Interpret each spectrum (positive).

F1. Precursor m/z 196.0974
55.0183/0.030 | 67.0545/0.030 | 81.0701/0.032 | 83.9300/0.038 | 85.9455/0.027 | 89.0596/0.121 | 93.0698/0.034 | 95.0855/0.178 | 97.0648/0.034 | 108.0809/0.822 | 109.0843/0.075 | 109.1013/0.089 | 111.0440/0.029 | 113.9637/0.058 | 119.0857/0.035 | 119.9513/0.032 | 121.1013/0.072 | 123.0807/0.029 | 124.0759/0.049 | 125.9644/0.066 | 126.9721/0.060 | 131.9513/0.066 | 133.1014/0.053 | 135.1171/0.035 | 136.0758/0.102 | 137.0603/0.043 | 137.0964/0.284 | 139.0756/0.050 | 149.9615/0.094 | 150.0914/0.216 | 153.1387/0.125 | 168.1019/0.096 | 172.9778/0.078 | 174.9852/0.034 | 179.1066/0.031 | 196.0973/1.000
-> Best ion formula, uncertain: C10H14NO3+. RT 3.1 min.
Structure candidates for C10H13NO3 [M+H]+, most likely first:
- 0.14 3-(5-formyl-2,4-dimethyl-1H-pyrrol-3-yl)propanoic acid, Cc1[nH]c(C=O)c(C)c1CCC(=O)O
- 0.86 other
Annotated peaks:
- 196.0973 = C10H14NO3+ precursor
- 168.1019 = C9H14NO2+ loss of CO
- 150.0914 = C9H12NO+ loss of CH2O2
- 139.0756 = C8H11O2+ loss of C2H3NO
- 137.0964 = C9H13O+ loss of CHNO2
- 137.0603 = C8H9O2+ loss of C2H5NO
- 136.0758 = C8H10NO+ loss of C2H4O2
- 124.0759 = C7H10NO+ loss of C3H4O2
- 121.1013 = C9H13+ loss of CHNO3
- 119.0857 = C9H11+ loss of CH3NO3
- 109.1013 = C8H13+ loss of C2HNO3
- 108.0809 = C7H10N+ loss of C3H4O3
- 97.0648 = C6H9O+ loss of C4H5NO2
- 95.0855 = C7H11+
- 93.0698 = C7H9+
- 89.0596 = C4H9O2+

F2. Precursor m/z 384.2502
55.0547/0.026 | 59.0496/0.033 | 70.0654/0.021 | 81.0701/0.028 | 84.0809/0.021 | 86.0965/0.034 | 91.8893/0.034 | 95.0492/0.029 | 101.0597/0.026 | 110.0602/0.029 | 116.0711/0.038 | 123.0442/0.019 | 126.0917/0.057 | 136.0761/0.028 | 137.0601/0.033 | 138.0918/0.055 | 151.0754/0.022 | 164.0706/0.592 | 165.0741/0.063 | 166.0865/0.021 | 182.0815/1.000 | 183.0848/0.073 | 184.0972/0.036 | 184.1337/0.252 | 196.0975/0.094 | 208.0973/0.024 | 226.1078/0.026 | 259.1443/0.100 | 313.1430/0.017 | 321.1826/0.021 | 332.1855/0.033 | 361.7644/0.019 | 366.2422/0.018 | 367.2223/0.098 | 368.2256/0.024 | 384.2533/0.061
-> Tentative formulas, best first: C19H34N3O5+ 0.74. The first would be C19H33N3O5 as [M+H]+. Under C19H34N3O5+: fragments: 367.2223 C19H31N2O5+, 196.0975 C10H14NO3+, 184.1337 C10H18NO2+, 182.0815 C9H12NO3+, 164.0706 C9H10NO2+, 138.0918 C8H12NO+, 126.0917 C7H12NO+. RT 3.1 min.

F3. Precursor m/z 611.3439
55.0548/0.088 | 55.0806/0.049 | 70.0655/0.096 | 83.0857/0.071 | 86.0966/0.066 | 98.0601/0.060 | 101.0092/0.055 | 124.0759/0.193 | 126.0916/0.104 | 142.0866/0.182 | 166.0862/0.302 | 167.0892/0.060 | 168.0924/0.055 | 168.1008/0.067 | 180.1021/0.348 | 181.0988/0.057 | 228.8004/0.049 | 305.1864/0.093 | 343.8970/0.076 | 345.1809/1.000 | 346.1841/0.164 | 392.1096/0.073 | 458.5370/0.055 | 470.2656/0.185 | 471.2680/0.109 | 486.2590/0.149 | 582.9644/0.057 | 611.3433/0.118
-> Likely formula C33H46N4O7 ([M+H]+, ion C33H47N4O7+). Class: Tetrapyrroles and derivatives. RT 3.1 min.
Structure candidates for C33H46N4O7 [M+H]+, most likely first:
- 0.09 CCC1C(C=C2NC(Cc3[nH]c(CC4NC(=O)C(C(C)O)=C4C)c(C)c3CCC(=O)O)=C(CCC(=O)O)C2C)NC(=O)C1C
- 0.07 CCC1C(CC2=NC(Cc3[nH]c(CC4NC(=O)C(CCO)=C4C)c(C)c3CCC(=O)O)C(CCC(=O)O)=C2C)NC(=O)C1C (in silico)
- 0.04 CCC1=C(C)C(Cc2[nH]c(Cc3[nH]c(CC4NC(=O)C(C)C4CCO)c(C)c3CCC(=O)O)c(CCC(=O)O)c2C)NC1=O (in silico)
- 0.80 other
Annotated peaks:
- 611.3433 = C33H47N4O7+ precursor
- 486.2590 = C26H36N3O6+
- 470.2656 = C26H36N3O5+
- 345.1809 = C19H25N2O4+
- 305.1864 = C17H25N2O3+
- 180.1021 = C10H14NO2+
- 166.0862 = C9H12NO2+
- 142.0866 = C7H12NO2+
- 126.0916 = C7H12NO+
- 124.0759 = C7H10NO+
- 98.0601 = C5H8NO+
- 86.0966 = C5H12N+
- 83.0857 = C6H11+
- 70.0655 = C4H8N+
- 55.0548 = C4H7+

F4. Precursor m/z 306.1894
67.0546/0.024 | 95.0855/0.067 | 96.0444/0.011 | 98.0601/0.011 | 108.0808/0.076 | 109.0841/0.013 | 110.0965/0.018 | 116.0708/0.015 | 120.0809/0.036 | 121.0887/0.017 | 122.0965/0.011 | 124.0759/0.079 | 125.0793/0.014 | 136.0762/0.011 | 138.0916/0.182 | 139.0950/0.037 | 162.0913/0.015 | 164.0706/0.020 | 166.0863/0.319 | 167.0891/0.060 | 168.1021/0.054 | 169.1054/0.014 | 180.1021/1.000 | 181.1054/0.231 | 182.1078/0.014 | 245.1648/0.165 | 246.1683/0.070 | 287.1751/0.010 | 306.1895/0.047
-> Best ion formula, uncertain: C17H25N2O3+. What was isolated is the M+1 isotope of that ion. RT 3.1 min.

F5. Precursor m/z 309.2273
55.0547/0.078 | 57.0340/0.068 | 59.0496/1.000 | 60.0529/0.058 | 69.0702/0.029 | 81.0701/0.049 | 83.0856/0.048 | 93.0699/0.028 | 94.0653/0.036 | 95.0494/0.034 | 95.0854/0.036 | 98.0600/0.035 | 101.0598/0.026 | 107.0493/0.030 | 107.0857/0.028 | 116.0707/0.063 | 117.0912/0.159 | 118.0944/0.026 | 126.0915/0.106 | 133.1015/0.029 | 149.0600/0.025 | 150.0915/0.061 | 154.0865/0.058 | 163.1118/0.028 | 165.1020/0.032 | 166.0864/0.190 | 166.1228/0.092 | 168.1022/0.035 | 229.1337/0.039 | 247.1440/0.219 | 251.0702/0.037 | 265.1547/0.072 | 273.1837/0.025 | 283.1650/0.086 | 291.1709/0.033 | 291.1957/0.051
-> Likely formula C15H32O6 ([M+H]+, ion C15H33O6+). This scan alone may not settle the call. RT 3.1 min.
Structure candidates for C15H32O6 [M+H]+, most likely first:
- 0.20 PPG (5), CC(O)COC(C)COC(C)COC(C)COC(C)CO
- 0.04 CC(O)COCC(C)OC(C)COCC(C)OC(C)CO
- 0.04 CC(O)COC(C)COCC(C)OCC(C)OCC(C)O
- 0.72 other
Annotated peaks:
- 117.0912 = C6H13O2+
- 83.0856 = C6H11+
- 81.0701 = C6H9+
- 59.0496 = C3H7O+
- 57.0340 = C3H5O+
- 55.0547 = C4H7+

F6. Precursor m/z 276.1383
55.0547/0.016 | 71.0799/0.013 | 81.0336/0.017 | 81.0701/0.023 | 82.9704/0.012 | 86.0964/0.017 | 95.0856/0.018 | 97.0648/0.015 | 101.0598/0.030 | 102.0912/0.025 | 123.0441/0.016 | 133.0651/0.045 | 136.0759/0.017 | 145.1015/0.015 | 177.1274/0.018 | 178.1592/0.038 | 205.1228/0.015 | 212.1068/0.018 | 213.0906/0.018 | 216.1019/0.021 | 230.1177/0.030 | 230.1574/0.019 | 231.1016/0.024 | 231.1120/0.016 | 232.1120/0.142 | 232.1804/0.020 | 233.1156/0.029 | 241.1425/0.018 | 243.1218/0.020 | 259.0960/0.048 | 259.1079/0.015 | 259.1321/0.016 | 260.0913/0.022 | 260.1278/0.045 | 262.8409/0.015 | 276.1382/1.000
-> Best ion formula, uncertain: C19H18NO+. RT 3.1 min.

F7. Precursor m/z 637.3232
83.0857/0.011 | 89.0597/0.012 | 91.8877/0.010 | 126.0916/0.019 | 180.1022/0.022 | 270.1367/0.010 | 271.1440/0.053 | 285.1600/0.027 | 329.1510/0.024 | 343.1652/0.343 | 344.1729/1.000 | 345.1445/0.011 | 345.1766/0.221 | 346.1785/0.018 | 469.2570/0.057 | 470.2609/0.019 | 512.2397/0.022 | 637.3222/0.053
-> Likely formula C17H22N2O4 ([2M+H]+, ion C34H45N4O8+). This ion alone may not settle the call. RT 3.2 min.
Annotated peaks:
- 637.3222 = C34H45N4O8+ precursor
- 344.1729 = C19H24N2O4+•
- 343.1652 = C19H23N2O4+
- 271.1440 = C16H19N2O2+

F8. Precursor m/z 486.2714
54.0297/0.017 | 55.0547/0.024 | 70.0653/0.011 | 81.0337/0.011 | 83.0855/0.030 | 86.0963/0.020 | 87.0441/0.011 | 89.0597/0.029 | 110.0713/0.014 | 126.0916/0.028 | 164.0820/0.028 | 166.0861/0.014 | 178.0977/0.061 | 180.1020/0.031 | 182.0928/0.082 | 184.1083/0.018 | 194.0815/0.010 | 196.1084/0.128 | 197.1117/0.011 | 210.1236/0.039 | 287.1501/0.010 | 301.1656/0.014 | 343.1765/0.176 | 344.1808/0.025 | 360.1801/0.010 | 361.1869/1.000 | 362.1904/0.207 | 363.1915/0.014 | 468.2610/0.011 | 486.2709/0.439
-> Unassigned. RT 3.2 min.

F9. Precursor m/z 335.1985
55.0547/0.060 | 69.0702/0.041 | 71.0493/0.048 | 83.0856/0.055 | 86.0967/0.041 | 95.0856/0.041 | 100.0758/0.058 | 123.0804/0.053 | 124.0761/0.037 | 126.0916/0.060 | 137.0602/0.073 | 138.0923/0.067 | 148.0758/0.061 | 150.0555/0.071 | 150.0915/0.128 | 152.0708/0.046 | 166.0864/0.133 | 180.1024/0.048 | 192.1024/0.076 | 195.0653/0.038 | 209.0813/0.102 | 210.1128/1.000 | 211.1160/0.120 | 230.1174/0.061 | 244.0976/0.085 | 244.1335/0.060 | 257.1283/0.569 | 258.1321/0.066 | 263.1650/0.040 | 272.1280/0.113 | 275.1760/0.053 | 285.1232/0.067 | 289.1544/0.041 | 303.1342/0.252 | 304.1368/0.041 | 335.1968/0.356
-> Reads as metal adduct ion. RT 3.2 min.

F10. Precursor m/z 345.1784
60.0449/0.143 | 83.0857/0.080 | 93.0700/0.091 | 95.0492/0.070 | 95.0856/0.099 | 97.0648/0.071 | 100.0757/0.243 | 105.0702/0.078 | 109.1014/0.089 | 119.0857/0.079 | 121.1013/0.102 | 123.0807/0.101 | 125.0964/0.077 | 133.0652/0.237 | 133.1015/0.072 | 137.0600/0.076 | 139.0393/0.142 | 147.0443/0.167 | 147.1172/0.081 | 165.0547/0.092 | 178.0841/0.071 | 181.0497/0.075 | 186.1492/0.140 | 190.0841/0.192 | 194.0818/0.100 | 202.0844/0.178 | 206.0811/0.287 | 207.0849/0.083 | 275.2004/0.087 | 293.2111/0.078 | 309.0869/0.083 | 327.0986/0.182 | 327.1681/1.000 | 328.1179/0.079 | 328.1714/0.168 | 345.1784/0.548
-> Best ion formula, uncertain: C17H26N2NaO4+. RT 3.2 min.
Annotated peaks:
- 345.1784 = C17H26N2NaO4+ precursor
- 327.1681 = C17H24N2NaO3+ loss of H2O
- 206.0811 = C11H12NO3+
- 202.0844 = C10H13NNaO2+
- 194.0818 = C10H12NO3+
- 190.0841 = C9H13NNaO2+
- 186.1492 = C10H20NO2+
- 181.0497 = C9H9O4+
- 178.0841 = C8H13NNaO2+
- 165.0547 = C9H9O3+
- 147.1172 = C11H15+
- 147.0443 = C9H7O2+
- 139.0393 = C7H7O3+
- 137.0600 = C8H9O2+
- 133.1015 = C10H13+
- 133.0652 = C9H9O+
- 125.0964 = C8H13O+
- 123.0807 = C8H11O+
- 121.1013 = C9H13+
- 119.0857 = C9H11+
- 109.1014 = C8H13+
- 105.0702 = C8H9+
- 100.0757 = C5H10NO+
- 97.0648 = C6H9O+
- 95.0856 = C7H11+
- 95.0492 = C6H7O+
- 93.0700 = C7H9+
- 83.0857 = C6H11+
- 60.0449 = C2H6NO+

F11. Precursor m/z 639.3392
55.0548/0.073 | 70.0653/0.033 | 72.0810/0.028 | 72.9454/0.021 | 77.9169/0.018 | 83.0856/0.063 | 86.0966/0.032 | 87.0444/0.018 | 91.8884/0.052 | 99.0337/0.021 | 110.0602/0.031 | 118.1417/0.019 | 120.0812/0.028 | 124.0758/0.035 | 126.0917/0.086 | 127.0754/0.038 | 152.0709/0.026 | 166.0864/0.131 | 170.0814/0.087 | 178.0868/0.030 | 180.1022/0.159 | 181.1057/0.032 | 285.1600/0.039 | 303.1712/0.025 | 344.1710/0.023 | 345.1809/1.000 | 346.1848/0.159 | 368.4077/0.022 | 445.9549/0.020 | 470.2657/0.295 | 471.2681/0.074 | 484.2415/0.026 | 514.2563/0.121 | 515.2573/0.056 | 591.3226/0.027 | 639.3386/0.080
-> Likely formula C34H46N4O8 ([M+H]+, ion C34H47N4O8+). RT 3.2 min.
Annotated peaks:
- 639.3386 = C34H47N4O8+ precursor
- 514.2563 = C27H36N3O7+
- 470.2657 = C26H36N3O5+
- 345.1809 = C19H25N2O4+
- 180.1022 = C10H14NO2+
- 170.0814 = C8H12NO3+
- 166.0864 = C9H12NO2+
- 126.0917 = C7H12NO+
- 83.0856 = C6H11+
- 55.0548 = C4H7+

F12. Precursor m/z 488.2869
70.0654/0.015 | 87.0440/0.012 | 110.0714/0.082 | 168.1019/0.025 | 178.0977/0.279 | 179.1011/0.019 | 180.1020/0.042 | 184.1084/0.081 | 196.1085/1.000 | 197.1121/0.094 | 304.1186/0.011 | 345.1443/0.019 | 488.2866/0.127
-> By mass alone: 110.0714 C5H8N3+. Tentative formulas, best first: C25H38N5O5+ 0.33. RT 3.2 min.

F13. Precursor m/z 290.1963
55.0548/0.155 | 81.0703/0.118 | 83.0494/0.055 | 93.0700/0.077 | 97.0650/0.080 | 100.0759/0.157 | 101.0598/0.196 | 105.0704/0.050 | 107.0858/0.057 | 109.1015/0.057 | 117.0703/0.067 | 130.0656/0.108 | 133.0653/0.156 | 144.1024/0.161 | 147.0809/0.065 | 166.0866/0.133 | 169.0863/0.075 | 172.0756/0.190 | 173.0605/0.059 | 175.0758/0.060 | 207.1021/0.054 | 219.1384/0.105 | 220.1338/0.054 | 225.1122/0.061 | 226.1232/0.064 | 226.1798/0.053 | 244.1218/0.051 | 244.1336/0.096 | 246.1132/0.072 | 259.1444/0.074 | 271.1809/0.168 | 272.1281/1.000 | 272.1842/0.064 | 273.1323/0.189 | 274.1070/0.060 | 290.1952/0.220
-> Best ion formula, uncertain: C14H28NO5+. This ion alone may not settle the call. RT 3.2 min.

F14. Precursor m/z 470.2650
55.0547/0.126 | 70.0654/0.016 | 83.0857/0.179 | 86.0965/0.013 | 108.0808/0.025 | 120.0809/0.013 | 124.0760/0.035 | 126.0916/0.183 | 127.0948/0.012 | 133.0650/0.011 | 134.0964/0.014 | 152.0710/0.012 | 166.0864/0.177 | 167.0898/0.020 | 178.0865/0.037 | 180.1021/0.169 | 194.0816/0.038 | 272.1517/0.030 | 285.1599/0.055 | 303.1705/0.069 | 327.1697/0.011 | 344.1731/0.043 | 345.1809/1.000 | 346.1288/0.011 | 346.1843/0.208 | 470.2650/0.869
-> Best ion formula, uncertain: C26H36N3O5+. May be an in-source fragment. RT 3.3 min.
Annotated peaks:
- 470.2650 = C26H36N3O5+ precursor
- 345.1809 = C19H25N2O4+
- 303.1705 = C17H23N2O3+
- 285.1599 = C17H21N2O2+
- 180.1021 = C10H14NO2+
- 166.0864 = C9H12NO2+
- 126.0916 = C7H12NO+
- 83.0857 = C6H11+
- 55.0547 = C4H7+

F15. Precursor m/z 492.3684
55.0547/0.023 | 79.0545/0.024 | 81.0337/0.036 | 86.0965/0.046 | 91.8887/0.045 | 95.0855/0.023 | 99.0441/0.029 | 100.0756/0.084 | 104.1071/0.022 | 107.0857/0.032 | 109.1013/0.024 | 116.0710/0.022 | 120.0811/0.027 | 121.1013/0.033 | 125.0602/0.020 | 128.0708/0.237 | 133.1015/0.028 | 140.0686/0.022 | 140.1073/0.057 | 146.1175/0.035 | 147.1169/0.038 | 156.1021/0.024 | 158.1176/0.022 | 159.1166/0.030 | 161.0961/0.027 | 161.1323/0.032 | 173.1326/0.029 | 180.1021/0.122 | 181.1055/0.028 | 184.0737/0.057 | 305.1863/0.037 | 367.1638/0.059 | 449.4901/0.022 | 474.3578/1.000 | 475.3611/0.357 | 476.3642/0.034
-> Best ion formula, uncertain: C29H50NO5+. RT 3.3 min.
Annotated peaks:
- 474.3578 = C29H48NO4+ loss of H2O
- 180.1021 = C10H14NO2+
- 140.1073 = C8H14NO+
- 128.0708 = C6H10NO2+
- 100.0756 = C5H10NO+
- 86.0965 = C5H12N+

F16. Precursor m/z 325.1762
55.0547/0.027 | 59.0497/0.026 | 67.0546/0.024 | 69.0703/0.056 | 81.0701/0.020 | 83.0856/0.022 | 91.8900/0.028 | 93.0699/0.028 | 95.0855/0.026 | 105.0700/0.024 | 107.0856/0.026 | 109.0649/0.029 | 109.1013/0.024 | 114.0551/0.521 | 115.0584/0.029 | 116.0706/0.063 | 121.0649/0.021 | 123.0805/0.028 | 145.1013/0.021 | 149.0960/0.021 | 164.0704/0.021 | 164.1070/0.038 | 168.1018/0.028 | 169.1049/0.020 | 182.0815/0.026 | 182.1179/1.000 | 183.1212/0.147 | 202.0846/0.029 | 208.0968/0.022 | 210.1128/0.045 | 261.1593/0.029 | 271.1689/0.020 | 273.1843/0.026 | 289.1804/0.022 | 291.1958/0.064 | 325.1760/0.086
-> By mass alone: 116.0706 C5H10NO2+, 114.0551 C5H8NO2+, 69.0703 C5H9+. Tentative formulas, best first: C16H25N2O5+ 0.09. RT 3.3 min.
